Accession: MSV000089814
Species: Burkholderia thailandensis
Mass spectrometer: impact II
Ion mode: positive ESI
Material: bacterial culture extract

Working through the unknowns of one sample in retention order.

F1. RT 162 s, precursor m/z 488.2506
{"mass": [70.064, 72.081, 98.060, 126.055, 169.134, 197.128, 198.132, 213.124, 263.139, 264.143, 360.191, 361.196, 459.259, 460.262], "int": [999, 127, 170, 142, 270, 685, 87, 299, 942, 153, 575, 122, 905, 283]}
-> Tentative composition C24H34N5O6+.
Fragment ions: 360.191 C19H26N3O4+; 263.139 C14H19N2O3+; 213.124 C10H17N2O3+; 197.128 C10H17N2O2+; 169.134 C9H17N2O+; 126.055 C6H8NO2+; 98.060 C5H8NO+; 72.081 C4H10N+; 70.064 C4H8N+

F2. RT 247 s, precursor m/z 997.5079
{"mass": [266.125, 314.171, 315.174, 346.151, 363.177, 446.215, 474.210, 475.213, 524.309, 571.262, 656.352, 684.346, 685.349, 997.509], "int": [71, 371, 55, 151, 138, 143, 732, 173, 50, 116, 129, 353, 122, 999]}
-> Ion C46H69N12O13+, likely [M+H]+ of C46H68N12O13; structure open.
Fragment ions: 997.509 C46H69N12O13+ precursor; 266.125 C11H16N5O3+
Possible structures for C46H68N12O13 [M+H]+ (probability): 0.08 CC(C)CC(NC(=O)C1CCCN1C(=O)C(CCC(N)=O)NC(=O)C(Cc1cnc[nH]1)NC(=O)C1CCCN1C(=O)C1CCC(=O)N1)C(=O)N1CCCC1C(=O)N1CCCC1C(=O)NC(C(=O)O)C(C)O (in silico); 0.03 CCC(C)C(NC(=O)C1CCCN1C(=O)C(CCC(N)=O)NC(=O)C(Cc1cnc[nH]1)NC(=O)C1CCCN1C(=O)C1CCC(=O)N1)C(=O)N1CCCC1C(=O)N1CCCC1C(=O)NC(C(=O)O)C(C)O (in silico); 0.89 something else

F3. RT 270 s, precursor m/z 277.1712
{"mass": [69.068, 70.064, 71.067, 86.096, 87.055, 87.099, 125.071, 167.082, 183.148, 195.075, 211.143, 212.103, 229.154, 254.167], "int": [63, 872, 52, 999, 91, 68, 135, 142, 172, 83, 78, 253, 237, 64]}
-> No annotation.

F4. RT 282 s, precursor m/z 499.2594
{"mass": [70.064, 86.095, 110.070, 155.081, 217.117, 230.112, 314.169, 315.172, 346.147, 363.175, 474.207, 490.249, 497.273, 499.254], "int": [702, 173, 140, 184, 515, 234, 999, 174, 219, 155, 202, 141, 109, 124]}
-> Small ions: 155.081 C7H11N2O2+.

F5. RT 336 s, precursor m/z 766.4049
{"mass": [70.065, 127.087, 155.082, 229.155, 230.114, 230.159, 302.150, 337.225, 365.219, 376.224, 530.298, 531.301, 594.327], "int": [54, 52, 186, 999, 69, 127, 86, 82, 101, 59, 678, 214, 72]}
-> Small ions: 155.082 C7H11N2O2+, 70.065 C4H8N+.

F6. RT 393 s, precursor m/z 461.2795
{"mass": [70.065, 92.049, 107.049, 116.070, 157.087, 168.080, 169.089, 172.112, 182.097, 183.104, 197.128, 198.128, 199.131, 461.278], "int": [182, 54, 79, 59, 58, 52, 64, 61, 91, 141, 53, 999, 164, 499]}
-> Small ions: 172.112 C12H14N+, 107.049 C7H7O+, 92.049 C6H6N+, 70.065 C4H8N+. Often a marker: 70.065 (proline immonium); isomers are possible.

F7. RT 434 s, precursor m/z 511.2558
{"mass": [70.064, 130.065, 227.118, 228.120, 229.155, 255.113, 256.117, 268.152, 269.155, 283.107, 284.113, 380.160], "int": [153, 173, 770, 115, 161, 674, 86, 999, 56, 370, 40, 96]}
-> Ion C27H35N4O6+, likely [M+H]+ of C27H34N4O6; structure open.
Fragment ions: 380.160 C21H22N3O4+; 283.107 C16H15N2O3+; 255.113 C15H15N2O2+; 229.155 C11H21N2O3+; 227.118 C14H15N2O+; 130.065 C9H8N+; 70.064 C4H8N+

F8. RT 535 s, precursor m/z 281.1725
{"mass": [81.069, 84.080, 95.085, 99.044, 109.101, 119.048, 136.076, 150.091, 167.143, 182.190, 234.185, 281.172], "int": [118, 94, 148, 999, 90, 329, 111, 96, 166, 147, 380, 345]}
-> Tentative composition C14H26NaO4+. The call may need more than this one scan.
Fragment ions: 281.172 C14H26NaO4+ precursor; 167.143 C11H19O+; 119.048 C8H7O+; 109.101 C8H13+; 99.044 C5H7O2+; 95.085 C7H11+; 81.069 C6H9+

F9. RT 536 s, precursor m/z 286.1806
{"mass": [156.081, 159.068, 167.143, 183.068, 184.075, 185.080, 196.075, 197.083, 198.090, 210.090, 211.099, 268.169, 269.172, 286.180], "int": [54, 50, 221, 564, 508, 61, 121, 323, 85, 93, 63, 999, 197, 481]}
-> Mass differences fit H2O to 268.169. Small ions: 167.143 C11H19O+, 156.081 C11H10N+.

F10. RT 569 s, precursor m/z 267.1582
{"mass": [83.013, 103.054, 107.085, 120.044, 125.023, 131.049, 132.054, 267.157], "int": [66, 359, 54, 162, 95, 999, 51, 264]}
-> Small ions: 107.085 C8H11+, 103.054 C8H7+, 83.013 C4H3O2+. Tentative formulas, best first: C15H23O4+ 0.19.

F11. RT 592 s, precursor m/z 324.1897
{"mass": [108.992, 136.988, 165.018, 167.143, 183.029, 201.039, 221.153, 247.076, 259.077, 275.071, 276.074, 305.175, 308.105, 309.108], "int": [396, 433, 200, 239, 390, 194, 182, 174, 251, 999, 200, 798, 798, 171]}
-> Small ions: 167.143 C11H19O+.

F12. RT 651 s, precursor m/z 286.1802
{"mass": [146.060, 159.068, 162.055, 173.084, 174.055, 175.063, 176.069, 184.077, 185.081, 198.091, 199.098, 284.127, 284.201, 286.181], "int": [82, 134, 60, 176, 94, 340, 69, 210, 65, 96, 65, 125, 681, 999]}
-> Unassigned.

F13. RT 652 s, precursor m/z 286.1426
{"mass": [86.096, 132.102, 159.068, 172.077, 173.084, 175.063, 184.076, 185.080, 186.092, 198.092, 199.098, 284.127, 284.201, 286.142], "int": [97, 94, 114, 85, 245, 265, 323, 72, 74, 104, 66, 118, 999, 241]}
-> Small ions: 132.102 C6H14NO2+, 86.096 C5H12N+.

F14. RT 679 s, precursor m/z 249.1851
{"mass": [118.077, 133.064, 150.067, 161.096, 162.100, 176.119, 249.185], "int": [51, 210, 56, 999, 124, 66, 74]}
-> Ion C16H25O2+, likely [M+H]+ of C16H24O2; structure open.
Fragment ions: 249.185 C16H25O2+ precursor; 161.096 C11H13O+ (loss of C5H12O); 133.064 C9H9O+

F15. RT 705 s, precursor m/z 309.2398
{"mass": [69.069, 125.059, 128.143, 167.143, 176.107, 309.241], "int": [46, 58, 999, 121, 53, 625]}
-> Small ions: 128.143 C8H18N+.

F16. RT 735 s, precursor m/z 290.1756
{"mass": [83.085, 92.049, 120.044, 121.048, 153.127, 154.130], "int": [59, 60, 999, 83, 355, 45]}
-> Tentative formulas, best first: C17H24NO3+ 0.70. Top candidate: [M+H]+ of C17H23NO3. Assuming C17H24NO3+: fragments: 153.127 C10H17O+, 120.044 C7H6NO+, 92.049 C6H6N+, 83.085 C6H11+.

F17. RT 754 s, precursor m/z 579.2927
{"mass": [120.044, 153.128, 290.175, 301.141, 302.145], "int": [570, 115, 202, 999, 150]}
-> Small ions: 153.128 C10H17O+.

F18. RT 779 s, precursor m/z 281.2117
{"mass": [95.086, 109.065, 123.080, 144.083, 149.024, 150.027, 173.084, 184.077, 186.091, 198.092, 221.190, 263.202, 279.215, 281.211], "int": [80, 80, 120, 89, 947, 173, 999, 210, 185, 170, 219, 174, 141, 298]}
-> Mass differences fit H2O to 263.202, C2H4O2 to 221.190. Small ions: 109.065 C7H9O+, 95.086 C7H11+.

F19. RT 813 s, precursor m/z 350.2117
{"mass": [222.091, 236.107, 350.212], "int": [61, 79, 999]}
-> Tentative composition C23H28NO2+. This scan alone may not settle the call.
Fragment ions: 350.212 C23H28NO2+ precursor; 236.107 C16H14NO+; 222.091 C15H12NO+
Possible structures for C23H27NO2 [M+H]+ (probability): 0.10 Cc1cc2c([nH]c3ccccc32)c2c1OC(C)(C)C1CCC(C)(O)CC21; 0.04 Murrayazolinine, Cc1cc2c([nH]c3ccccc32)c2c1OC1(C)CCC(C(C)(C)O)C2C1; 0.04 CC12CCC3c4ccc(O)c(-c5ccncc5)c4CCC3C1CCC2O; 0.82 something else

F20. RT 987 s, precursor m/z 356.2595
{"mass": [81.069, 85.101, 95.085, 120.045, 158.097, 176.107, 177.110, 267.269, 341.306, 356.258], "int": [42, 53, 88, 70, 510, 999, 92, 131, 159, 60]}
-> Tentative composition C23H34NO2+.
Fragment ions: 356.258 C23H34NO2+ precursor; 176.107 C11H14NO+; 158.097 C11H12N+; 120.045 C7H6NO+; 95.085 C7H11+; 85.101 C6H13+; 81.069 C6H9+

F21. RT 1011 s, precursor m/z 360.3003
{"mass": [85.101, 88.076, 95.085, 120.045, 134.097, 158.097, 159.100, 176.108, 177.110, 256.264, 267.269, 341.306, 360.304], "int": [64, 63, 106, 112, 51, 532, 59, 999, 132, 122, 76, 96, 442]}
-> Small ions: 158.097 C11H12N+, 134.097 C9H12N+, 95.085 C7H11+, 88.076 C4H10NO+, 85.101 C6H13+.

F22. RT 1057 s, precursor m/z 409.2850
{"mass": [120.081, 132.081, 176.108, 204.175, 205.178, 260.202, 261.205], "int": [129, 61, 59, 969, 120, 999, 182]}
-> Ion C26H37N2O2+, likely [M+H]+ of C26H36N2O2; structure open.

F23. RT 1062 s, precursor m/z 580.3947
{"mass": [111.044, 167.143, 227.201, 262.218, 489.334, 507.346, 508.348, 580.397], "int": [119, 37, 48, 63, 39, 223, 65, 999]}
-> Small ions: 167.143 C11H19O+, 111.044 C6H7O2+.
